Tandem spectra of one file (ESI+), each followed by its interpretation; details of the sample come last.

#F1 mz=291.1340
x: 291.134 relInt: 999 id: C15H19N2O4+ (precursor)
x: 245.092 relInt: 414 id: C13H13N2O3+
x: 160.076 relInt: 180 id: C10H10NO+
x: 250.116 relInt: 152
x: 194.081 relInt: 142 id: C10H12NO3+
x: 146.081 relInt: 126 id: C6H12NO3+
x: 221.092 relInt: 115 id: C11H13N2O3+
x: 245.150 relInt: 111
x: 128.071 relInt: 108 id: C6H10NO2+
x: 249.085 relInt: 106
x: 148.076 relInt: 95 id: C9H10NO+
x: 112.076 relInt: 94 id: C6H10NO+
x: 181.097 relInt: 84 id: C9H13N2O2+
x: 201.102 relInt: 79 id: C12H13N2O+
-> Tentatively 2-(butanoylamino)-3-(5-hydroxy-1H-indol-3-yl)propanoic acid, CCCC(=O)NC(Cc1c[nH]c2ccc(O)cc12)C(=O)O or a related isomer (C15H18N2O4, [M+H]+). Retention 38 s.
Candidates for C15H18N2O4 [M+H]+, with the chance of each: 2-(butanoylamino)-3-(5-hydroxy-1H-indol-3-yl)propanoic acid, CCCC(=O)NC(Cc1c[nH]c2ccc(O)cc12)C(=O)O (0.43); other (0.57)

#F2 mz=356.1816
x: 224.078 relInt: 999
x: 239.103 relInt: 319 id: C11H15N2O4+
x: 356.182 relInt: 315 id: C16H26N3O6+ (precursor)
x: 183.113 relInt: 291 id: C9H15N2O2+
x: 259.129 relInt: 286 id: C11H19N2O5+
x: 209.129 relInt: 256 id: C11H17N2O2+
x: 129.102 relInt: 252 id: C6H13N2O+
x: 297.006 relInt: 234
x: 153.139 relInt: 200 id: C9H17N2+
x: 181.134 relInt: 177 id: C10H17N2O+
x: 164.985 relInt: 160
x: 211.108 relInt: 159 id: C10H15N2O3+
x: 178.072 relInt: 138
x: 289.048 relInt: 118
-> C16H26N3O6+; most likely C16H25N3O6 as [M+H]+. No structure assigned. Retention 40 s.

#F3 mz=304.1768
x: 304.177 relInt: 999 id: C15H22N5O2+ (precursor)
x: 245.129 relInt: 555 id: C14H17N2O2+
x: 287.151 relInt: 170 id: C15H19N4O2+
x: 244.145 relInt: 53 id: C14H18N3O+
x: 246.132 relInt: 47
x: 132.102 relInt: 46 id: C6H14NO2+
x: 217.134 relInt: 42 id: C13H17N2O+
x: 240.134 relInt: 38
x: 173.056 relInt: 33
x: 208.097 relInt: 23
x: 128.107 relInt: 22
x: 145.061 relInt: 19
x: 201.123 relInt: 17
x: 189.123 relInt: 15
-> Tentatively N=C(N)NCCCC1NC(=O)C(Cc2ccccc2)NC1=O or a related isomer (C15H21N5O2, [M+H]+). Likely class: Carboxylic acids and derivatives. Retention 46 s.
Candidates for C15H21N5O2 [M+H]+, with the chance of each: N=C(N)NCCCC1NC(=O)C(Cc2ccccc2)NC1=O (0.62); other (0.38)

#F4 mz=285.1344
x: 285.135 relInt: 999 id: C15H17N4O2+ (precursor)
x: 244.951 relInt: 168
x: 257.140 relInt: 158 id: C14H17N4O+
x: 110.071 relInt: 148 id: C5H8N3+
x: 212.118 relInt: 122 id: C13H14N3+
x: 166.061 relInt: 117 id: C7H8N3O2+
x: 268.108 relInt: 74 id: C15H14N3O2+
x: 266.139 relInt: 44
x: 120.081 relInt: 34 id: C8H10N+
x: 164.985 relInt: 34
x: 211.108 relInt: 28
x: 197.092 relInt: 20
x: 240.113 relInt: 19 id: C14H14N3O+
x: 142.123 relInt: 16
-> The ion is C15H17N4O2+. Likely class: Carboxylic acids and derivatives. Retention 47 s.

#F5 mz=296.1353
x: 164.093 relInt: 999 id: C7H10N5+
x: 296.135 relInt: 391 id: C12H18N5O4+ (precursor)
x: 165.096 relInt: 50
x: 120.081 relInt: 46 id: C8H10N+
x: 250.144 relInt: 31
-> Tentatively n6-ethyladenosine, CCNc1ncnc2c1ncn2C1OC(CO)C(O)C1O or a related isomer (C12H17N5O4, [M+H]+). Retention 56 s.
Candidates for C12H17N5O4 [M+H]+, with the chance of each: N6,N6-Dimethyladenosine, CN(C)c1ncnc2c1ncn2C1OC(CO)C(O)C1O (0.30); n6-ethyladenosine, CCNc1ncnc2c1ncn2C1OC(CO)C(O)C1O (0.03); other (0.67)

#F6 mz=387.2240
x: 343.234 relInt: 999 id: C16H31N4O4+
x: 326.208 relInt: 659 id: C16H28N3O4+
x: 155.118 relInt: 479 id: C8H15N2O+
x: 387.223 relInt: 413 id: C17H31N4O6+ (precursor)
x: 110.097 relInt: 306 id: C7H12N+
x: 127.123 relInt: 230 id: C7H15N2+
x: 116.071 relInt: 210 id: C5H10NO2+
x: 230.150 relInt: 156 id: C10H20N3O3+
x: 213.124 relInt: 135 id: C10H17N2O3+
x: 195.113 relInt: 113 id: C10H15N2O2+
x: 344.238 relInt: 105
x: 129.102 relInt: 102 id: C6H13N2O+
x: 167.082 relInt: 100 id: C8H11N2O2+
x: 215.139 relInt: 97 id: C10H19N2O3+
-> C17H31N4O6+; most likely C17H30N4O6 as [M+H]+. No structure assigned. This scan alone may not settle the call. Retention 58 s.

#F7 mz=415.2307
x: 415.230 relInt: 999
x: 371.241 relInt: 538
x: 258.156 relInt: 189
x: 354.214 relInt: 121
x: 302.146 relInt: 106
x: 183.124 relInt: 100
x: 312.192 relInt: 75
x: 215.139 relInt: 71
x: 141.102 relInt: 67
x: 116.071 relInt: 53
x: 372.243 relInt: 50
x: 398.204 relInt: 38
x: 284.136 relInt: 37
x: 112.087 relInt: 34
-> Neutral losses: CO2 to 371.241. Fragments with one fitting formula: 141.102 C7H13N2O+, 116.071 C5H10NO2+, 112.087 C5H10N3+. Formula candidates: C17H31N6O6+ (93% of fragment height). Retention 76 s.

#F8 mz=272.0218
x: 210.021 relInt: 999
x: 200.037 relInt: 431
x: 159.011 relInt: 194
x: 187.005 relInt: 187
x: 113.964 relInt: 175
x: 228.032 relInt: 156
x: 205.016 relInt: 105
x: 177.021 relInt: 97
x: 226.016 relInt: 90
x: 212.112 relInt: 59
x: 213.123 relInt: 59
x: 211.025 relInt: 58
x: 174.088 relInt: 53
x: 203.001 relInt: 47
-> Reads as iron adduct ion (FeC9H14NO5+). This scan alone may not settle the call. Retention 79 s.

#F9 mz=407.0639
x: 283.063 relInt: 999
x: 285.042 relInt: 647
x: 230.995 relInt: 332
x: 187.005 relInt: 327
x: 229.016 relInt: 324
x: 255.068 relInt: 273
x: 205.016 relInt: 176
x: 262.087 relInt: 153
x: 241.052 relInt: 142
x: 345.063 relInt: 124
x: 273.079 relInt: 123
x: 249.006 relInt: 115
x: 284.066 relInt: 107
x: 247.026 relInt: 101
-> Reads as iron adduct ion (FeC14H23O10+). Retention 80 s.

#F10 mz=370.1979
x: 167.154 relInt: 999 id: C10H19N2+
x: 223.144 relInt: 880 id: C12H19N2O2+
x: 195.149 relInt: 877 id: C11H19N2O+
x: 116.071 relInt: 474 id: C5H10NO2+
x: 370.198 relInt: 459 id: C17H28N3O6+ (precursor)
x: 273.145 relInt: 329 id: C12H21N2O5+
x: 197.092 relInt: 216 id: C9H13N2O3+
x: 173.092 relInt: 187 id: C7H13N2O3+
x: 249.006 relInt: 155
x: 266.972 relInt: 109
x: 284.983 relInt: 101
x: 268.951 relInt: 99
x: 329.043 relInt: 88
x: 286.962 relInt: 81
-> Ion formula probably C17H28N3O6+. Retention 82 s.

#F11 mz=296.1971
x: 296.197 relInt: 999 id: C15H26N3O3+ (precursor)
x: 250.192 relInt: 309 id: C14H24N3O+
x: 233.034 relInt: 37
x: 251.044 relInt: 27
x: 251.195 relInt: 25
x: 215.023 relInt: 22
x: 191.023 relInt: 17
x: 164.093 relInt: 17
x: 250.144 relInt: 17 id: C14H20NO3+
x: 278.187 relInt: 16 id: C15H24N3O2+
x: 123.081 relInt: 15 id: C8H11O+
x: 278.150 relInt: 15
x: 255.132 relInt: 13
x: 205.038 relInt: 13
-> C15H26N3O3+; most likely C15H25N3O3 as [M+H]+. No structure assigned. Retention 82 s.
Candidates for C15H25N3O3 [M+H]+, with the chance of each: His-C9:0, CCCCCCCCC(=O)NC(Cc1ncc[nH]1)C(=O)O (0.10); 3-(1H-imidazol-5-yl)-2-(nonanoylamino)propanoic acid, CCCCCCCCC(=O)NC(Cc1cnc[nH]1)C(=O)O (in silico) (0.04); other (0.86)

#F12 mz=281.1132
x: 235.108 relInt: 999 id: C12H15N2O3+
x: 120.081 relInt: 993 id: C8H10N+
x: 166.086 relInt: 744 id: C9H12NO2+
x: 263.139 relInt: 525
x: 281.113 relInt: 209 id: C13H17N2O5+ (precursor)
x: 189.102 relInt: 83 id: C11H13N2O+
x: 218.081 relInt: 76 id: C12H12NO3+
x: 236.111 relInt: 69
x: 212.077 relInt: 57
x: 167.090 relInt: 46
x: 221.129 relInt: 41
x: 121.084 relInt: 41
x: 182.081 relInt: 39
x: 204.102 relInt: 38
-> Likely Asp-Phe, NC(CC(=O)O)C(=O)NC(Cc1ccccc1)C(=O)O or a close isomer (C13H16N2O5, [M+H]+). Retention 83 s.
Candidates for C13H16N2O5 [M+H]+, with the chance of each: beta-aspartyl-phenylalanine, NC(CC(=O)NC(Cc1ccccc1)C(=O)O)C(=O)O (0.30); Asp-Phe, NC(CC(=O)O)C(=O)NC(Cc1ccccc1)C(=O)O (0.15); other (0.55)

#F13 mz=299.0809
x: 163.042 relInt: 999 id: C6H11O3S+
x: 145.032 relInt: 834 id: C6H9O2S+
x: 137.046 relInt: 165 id: C5H5N4O+
x: 103.021 relInt: 56 id: C4H7OS+
x: 222.113 relInt: 42
x: 164.046 relInt: 37
x: 115.039 relInt: 28
x: 240.123 relInt: 26
x: 146.035 relInt: 25
x: 156.138 relInt: 24
-> Tentatively 5'-Methylthioinosine, CSCC1OC(n2cnc3c(=O)[nH]cnc32)C(O)C1O or a related isomer (C11H14N4O4S, [M+H]+). Retention 83 s.
Candidates for C11H14N4O4S [M+H]+, with the chance of each: 5'-Methylthioinosine, CSCC1OC(n2cnc3c(=O)[nH]cnc32)C(O)C1O (0.26); CSC1OC(Cn2cnc3c(=O)[nH]cnc32)C(O)C1O (0.04); CSC1C(O)C(CO)OC1n1cnc2c(=O)[nH]cnc21 (0.03); other (0.67)

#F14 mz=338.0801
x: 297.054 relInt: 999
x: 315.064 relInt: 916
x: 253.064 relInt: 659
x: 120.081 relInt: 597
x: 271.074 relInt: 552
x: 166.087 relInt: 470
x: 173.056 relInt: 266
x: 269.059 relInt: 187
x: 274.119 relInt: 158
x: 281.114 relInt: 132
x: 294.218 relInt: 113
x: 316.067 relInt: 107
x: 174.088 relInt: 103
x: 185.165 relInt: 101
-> Fragments with one fitting formula: 174.088 C6H12N3O3+, 173.056 C6H9N2O4+, 120.081 C8H10N+. Possible markers: 120.081 (phenylalanine immonium). Retention 89 s.

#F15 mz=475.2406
x: 475.241 relInt: 999 id: C20H35N4O9+ (precursor)
x: 259.129 relInt: 359 id: C11H19N2O5+
x: 103.123 relInt: 263 id: C5H15N2+
x: 457.230 relInt: 150 id: C20H33N4O8+
x: 217.119 relInt: 113 id: C9H17N2O4+
x: 113.107 relInt: 68 id: C6H13N2+
x: 241.118 relInt: 51 id: C11H17N2O4+
x: 327.118 relInt: 42 id: C14H19N2O7+
x: 187.144 relInt: 35 id: C9H19N2O2+
x: 145.134 relInt: 32 id: C7H17N2O+
x: 201.123 relInt: 31 id: C9H17N2O3+
x: 260.133 relInt: 30
x: 129.102 relInt: 28 id: C6H13N2O+
x: 197.129 relInt: 26 id: C10H17N2O2+
-> C20H35N4O9+; most likely C20H34N4O9 as [M+H]+. No structure assigned. Retention 92 s.

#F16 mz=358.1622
x: 211.108 relInt: 999 id: C10H15N2O3+
x: 183.149 relInt: 630 id: C10H19N2O+
x: 148.061 relInt: 374 id: C5H10NO4+
x: 102.055 relInt: 263 id: C4H8NO2+
x: 211.144 relInt: 235 id: C11H19N2O2+
x: 141.102 relInt: 158 id: C7H13N2O+
x: 128.107 relInt: 113 id: C7H14NO+
x: 130.050 relInt: 98 id: C5H8NO3+
x: 116.071 relInt: 90 id: C5H10NO2+
x: 212.112 relInt: 86
x: 261.145 relInt: 85 id: C11H21N2O5+
x: 169.097 relInt: 51 id: C8H13N2O2+
x: 230.082 relInt: 45 id: C13H12NO3+
x: 184.153 relInt: 41
-> Ion formula probably C15H24N3O7+. Retention 93 s.

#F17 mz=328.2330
x: 283.176 relInt: 999 id: C12H27O7+
x: 133.086 relInt: 950 id: C6H13O3+
x: 177.112 relInt: 348 id: C8H17O4+
x: 116.071 relInt: 143
x: 185.129 relInt: 115
x: 264.873 relInt: 100
x: 195.123 relInt: 95 id: C8H19O5+
x: 284.179 relInt: 83
x: 311.124 relInt: 79
x: 239.149 relInt: 69 id: C10H23O6+
x: 112.076 relInt: 63
x: 213.124 relInt: 63
x: 134.089 relInt: 53
x: 128.107 relInt: 46
-> C14H34NO7+; most likely C14H30O7 as [M+NH4]+. No structure assigned. Likely class: Organooxygen compounds. Retention 95 s.
Candidates for C14H30O7 [M+NH4]+, with the chance of each: CCOCCOCCOCCOCCOCCOCCO (0.47); other (0.53)

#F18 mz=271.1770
x: 271.177 relInt: 999 id: C12H23N4O3+ (precursor)
x: 112.076 relInt: 393 id: C6H10NO+
x: 229.082 relInt: 185
x: 228.171 relInt: 121 id: C11H22N3O2+
x: 174.113 relInt: 57 id: C8H16NO3+
x: 225.160 relInt: 49
x: 254.150 relInt: 36 id: C12H20N3O3+
x: 225.172 relInt: 34 id: C11H21N4O+
x: 183.077 relInt: 32 id: C8H11N2O3+
x: 226.071 relInt: 26
x: 158.093 relInt: 24 id: C6H12N3O2+
x: 139.087 relInt: 22 id: C7H11N2O+
x: 253.155 relInt: 19
x: 230.086 relInt: 17
-> Ion formula probably C12H23N4O3+. Retention 96 s.

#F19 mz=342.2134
x: 103.039 relInt: 999 id: C4H7O3+
x: 297.155 relInt: 578 id: C13H21N4O4+
x: 133.086 relInt: 378
x: 342.214 relInt: 349 id: C15H28N5O4+ (precursor)
x: 131.070 relInt: 287 id: C6H11O3+
x: 251.149 relInt: 268
x: 175.097 relInt: 222 id: C8H15O4+
x: 177.112 relInt: 216
x: 225.160 relInt: 212 id: C12H21N2O2+
x: 147.065 relInt: 172 id: C6H11O4+
x: 211.144 relInt: 160 id: C11H19N2O2+
x: 163.097 relInt: 153 id: C7H15O4+
x: 166.073 relInt: 121 id: C6H8N5O+
x: 191.091 relInt: 120
-> The ion is C15H28N5O4+. This scan alone may not settle the call. Retention 99 s.

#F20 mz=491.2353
x: 491.235 relInt: 999 id: C20H35N4O10+ (precursor)
x: 217.119 relInt: 754 id: C9H17N2O4+
x: 275.124 relInt: 714 id: C11H19N2O6+
x: 227.103 relInt: 493 id: C10H15N2O4+
x: 119.118 relInt: 414 id: C5H15N2O+
x: 102.091 relInt: 341 id: C5H12NO+
x: 473.225 relInt: 333 id: C20H33N4O9+
x: 247.129 relInt: 268 id: C10H19N2O5+
x: 373.125 relInt: 216 id: C15H21N2O9+
x: 203.139 relInt: 195 id: C9H19N2O3+
x: 112.076 relInt: 151 id: C6H10NO+
x: 257.114 relInt: 147 id: C11H17N2O5+
x: 337.103 relInt: 110
x: 116.071 relInt: 108 id: C5H10NO2+
-> C20H35N4O10+; most likely C20H34N4O10 as [M+H]+. No structure assigned. Retention 101 s.

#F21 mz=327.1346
x: 136.076 relInt: 999 id: C8H10NO+
x: 327.135 relInt: 249 id: C18H19N2O4+ (precursor)
x: 299.139 relInt: 212 id: C17H19N2O3+
x: 221.092 relInt: 212 id: C11H13N2O3+
x: 107.049 relInt: 148 id: C7H7O+
x: 254.118 relInt: 69 id: C16H16NO2+
x: 137.079 relInt: 50
x: 209.128 relInt: 41
x: 103.039 relInt: 37
x: 112.076 relInt: 35
x: 181.134 relInt: 35
x: 281.150 relInt: 32
x: 153.139 relInt: 28
x: 133.086 relInt: 28
-> Tentatively O=C1NC(Cc2ccc(O)cc2)C(=O)NC1Cc1ccc(O)cc1 or a related isomer (C18H18N2O4, [M+H]+). Retention 102 s.
Candidates for C18H18N2O4 [M+H]+, with the chance of each: O=C1NC(Cc2ccc(O)cc2)C(=O)NC1Cc1ccc(O)cc1 (0.68); other (0.32)

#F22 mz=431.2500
x: 239.139 relInt: 999 id: C12H19N2O3+
x: 387.261 relInt: 779 id: C18H35N4O5+
x: 212.140 relInt: 685 id: C10H18N3O2+
x: 221.129 relInt: 599 id: C12H17N2O2+
x: 129.102 relInt: 469 id: C6H13N2O+
x: 155.118 relInt: 440 id: C8H15N2O+
x: 274.176 relInt: 366 id: C12H24N3O4+
x: 343.234 relInt: 246 id: C16H31N4O4+
x: 195.113 relInt: 243 id: C10H15N2O2+
x: 110.097 relInt: 204 id: C7H12N+
x: 256.166 relInt: 201 id: C12H22N3O3+
x: 286.213 relInt: 147 id: C14H28N3O3+
x: 230.150 relInt: 132 id: C10H20N3O3+
x: 240.143 relInt: 130
-> C19H35N4O7+; most likely C19H34N4O7 as [M+H]+. No structure assigned. This scan alone may not settle the call. Retention 105 s.

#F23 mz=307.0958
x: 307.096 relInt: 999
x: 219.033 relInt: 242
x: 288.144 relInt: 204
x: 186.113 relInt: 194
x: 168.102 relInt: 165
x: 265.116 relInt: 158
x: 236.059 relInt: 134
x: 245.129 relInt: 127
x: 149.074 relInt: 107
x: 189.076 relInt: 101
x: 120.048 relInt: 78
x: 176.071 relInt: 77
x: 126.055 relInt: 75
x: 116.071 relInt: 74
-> Fragments with one fitting formula: 126.055 C6H8NO2+, 116.071 C5H10NO2+. Retention 107 s.

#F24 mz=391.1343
x: 355.187 relInt: 999
x: 327.119 relInt: 784 id: C14H19N2O7+
x: 217.119 relInt: 742 id: C9H17N2O4+
x: 309.108 relInt: 403 id: C14H17N2O6+
x: 337.103 relInt: 199 id: C15H17N2O7+
x: 149.023 relInt: 167 id: C8H5O3+
x: 319.093 relInt: 115 id: C15H15N2O6+
x: 199.108 relInt: 112 id: C9H15N2O3+
x: 356.190 relInt: 105
x: 345.130 relInt: 84 id: C14H21N2O8+
x: 328.122 relInt: 80
x: 373.197 relInt: 70
x: 218.122 relInt: 61
x: 301.140 relInt: 58 id: C13H21N2O6+
-> C15H23N2O10+; most likely C15H22N2O10 as [M+H]+. No structure assigned. Likely class: Carboxylic acids and derivatives. Retention 110 s.

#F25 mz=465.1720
x: 337.103 relInt: 999 id: C15H17N2O7+
x: 327.119 relInt: 731 id: C14H19N2O7+
x: 217.119 relInt: 609 id: C9H17N2O4+
x: 319.093 relInt: 443 id: C15H15N2O6+
x: 309.108 relInt: 342
x: 373.125 relInt: 303 id: C15H21N2O9+
x: 355.114 relInt: 277 id: C15H19N2O8+
x: 229.155 relInt: 113 id: C11H21N2O3+
x: 338.107 relInt: 108
x: 185.045 relInt: 106 id: C8H9O5+
x: 239.103 relInt: 88 id: C11H15N2O4+
x: 328.122 relInt: 85
x: 411.139 relInt: 78 id: C18H23N2O9+
x: 345.129 relInt: 74 id: C14H21N2O8+
-> C18H29N2O12+; most likely C18H28N2O12 as [M+H]+. No structure assigned. Retention 110 s.

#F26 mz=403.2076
x: 293.150 relInt: 999 id: C15H21N2O4+
x: 265.155 relInt: 387 id: C14H21N2O3+
x: 267.171 relInt: 324 id: C14H23N2O3+
x: 311.160 relInt: 208 id: C15H23N2O5+
x: 225.160 relInt: 179 id: C12H21N2O2+
x: 251.139 relInt: 146 id: C13H19N2O3+
x: 128.107 relInt: 140 id: C7H14NO+
x: 211.144 relInt: 139 id: C11H19N2O2+
x: 223.144 relInt: 115 id: C12H19N2O2+
x: 294.153 relInt: 114
x: 229.155 relInt: 90 id: C11H21N2O3+
x: 234.113 relInt: 82
x: 269.150 relInt: 62 id: C13H21N2O4+
x: 346.177 relInt: 54
-> C18H31N2O8+; most likely C18H30N2O8 as [M+H]+. No structure assigned. Retention 110 s.

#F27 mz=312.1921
x: 169.134 relInt: 999 id: C9H17N2O+
x: 197.129 relInt: 533 id: C10H17N2O2+
x: 116.071 relInt: 240 id: C5H10NO2+
x: 170.137 relInt: 57
x: 312.192 relInt: 44 id: C15H26N3O4+ (precursor)
x: 198.132 relInt: 35
x: 215.139 relInt: 29
-> Tentatively Pro-Val-Pro, CC(C)C(NC(=O)C1CCCN1)C(=O)N1CCCC1C(=O)O or a related isomer (C15H25N3O4, [M+H]+). Likely class: Carboxylic acids and derivatives. Retention 111 s.
Candidates for C15H25N3O4 [M+H]+, with the chance of each: Pro-Val-Pro, CC(C)C(NC(=O)C1CCCN1)C(=O)N1CCCC1C(=O)O (0.30); Val-pro-pro, CC(C)C(N)C(=O)N1CCCC1C(=O)N1CCCC1C(=O)O (0.11); other (0.59)

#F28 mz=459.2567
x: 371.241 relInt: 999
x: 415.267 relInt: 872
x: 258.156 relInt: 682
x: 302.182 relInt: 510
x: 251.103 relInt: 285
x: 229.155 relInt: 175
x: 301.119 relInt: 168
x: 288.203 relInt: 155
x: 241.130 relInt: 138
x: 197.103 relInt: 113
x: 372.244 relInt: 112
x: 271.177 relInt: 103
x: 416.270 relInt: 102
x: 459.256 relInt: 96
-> Neutral losses: CO2 to 415.267. Retention 112 s.

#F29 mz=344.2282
x: 133.086 relInt: 999 id: C6H13O3+ (*CCOCCOCCO)
x: 327.202 relInt: 332 id: C14H31O8+
x: 177.112 relInt: 256 id: C8H17O4+ (*CCOCCOCCOCCO)
x: 116.071 relInt: 95
x: 201.123 relInt: 62
x: 283.175 relInt: 60 id: C12H27O7+ (*OCCOCCOCCOCCOCCOCCO)
x: 239.149 relInt: 55 id: C10H23O6+ (*OCCOCCOCCOCCOCCO)
x: 134.089 relInt: 42
x: 328.205 relInt: 41
x: 221.139 relInt: 35
x: 199.108 relInt: 29
x: 195.123 relInt: 22
-> [M+NH4]+ of C14H30O8, probably heptaethylene glycol, OCCOCCOCCOCCOCCOCCOCCO. Likely class: Organooxygen compounds. Retention 117 s.
Candidates for C14H30O8 [M+NH4]+, with the chance of each: heptaethylene glycol, OCCOCCOCCOCCOCCOCCOCCO (0.80); other (0.20)

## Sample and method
Source: Mucilaginibacter sp. OK098
MS platform: Q Exactive
Study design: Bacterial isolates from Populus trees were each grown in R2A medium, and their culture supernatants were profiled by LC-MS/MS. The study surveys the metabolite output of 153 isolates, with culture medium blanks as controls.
Run details: medium: R2A; material: culture supernatant; method: C18 reverse phase, positive mode, Q Exactive; strain: Mucilaginibacter sp. OK098; extract: methanol-water (1:1)
Data set: Populus trees 153 microbial isolates
